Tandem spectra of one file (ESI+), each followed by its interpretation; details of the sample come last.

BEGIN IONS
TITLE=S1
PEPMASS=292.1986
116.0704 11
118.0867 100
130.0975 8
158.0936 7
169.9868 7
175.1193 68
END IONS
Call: By mass alone: 130.0975 C5H12N3O+, 118.0867 C5H12NO2+, 116.0704 C5H10NO2+. RT = 15 s

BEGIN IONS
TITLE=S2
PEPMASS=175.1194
60.0576 4
70.0659 100 C4H8N+
71.0683 5
84.0823 4 C5H10N+
116.0712 17 C5H10NO2+ from *CCCC(N)C(=O)O
130.0970 29
175.1197 7
END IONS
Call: [M+H]+ of C6H14N4O2, probably Arginine, NC(N)=NCCCC(N)C(=O)O. Class: Carboxylic acids and derivatives. (p = 0.85). RT = 16 s.
Chance of each structure for C6H14N4O2 [M+H]+: Arginine, NC(N)=NCCCC(N)C(=O)O (85%) | something else (15%)

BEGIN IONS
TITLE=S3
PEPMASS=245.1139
70.0657 18 C4H8N+
72.0819 13 C4H10N+
84.0456 13 C4H6NO+
84.0811 32 C5H10N+
85.0281 8 C4H5O2+
86.0975 15 C5H12N+
110.0696 6
112.0513 11
113.0348 100 C4H5N2O2+
116.0701 8
129.1033 17
130.0876 23 C6H12NO2+
147.1139 10
161.0722 13 C9H9N2O+
163.0868 8 C9H11N2O+
175.1191 14
179.0815 10 C9H11N2O2+
227.1046 7 C10H15N2O4+
END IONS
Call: [M+H]+ of C10H16N2O5; a weak lead is Prolylglutamic acid, O=C(O)CCC(NC(=O)C1CCCN1)C(=O)O or something close to it. This scan alone may not settle the call. (p = 0.59). RT = 19 s.
Chance of each structure for C10H16N2O5 [M+H]+: Prolylglutamic acid, O=C(O)CCC(NC(=O)C1CCCN1)C(=O)O (59%) | something else (41%)

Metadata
Species: Mus musculus
Mass spectrometer: impact
Run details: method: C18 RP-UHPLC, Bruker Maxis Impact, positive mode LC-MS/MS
Keywords: GNPS, Metabolomics, mus musculus
Repository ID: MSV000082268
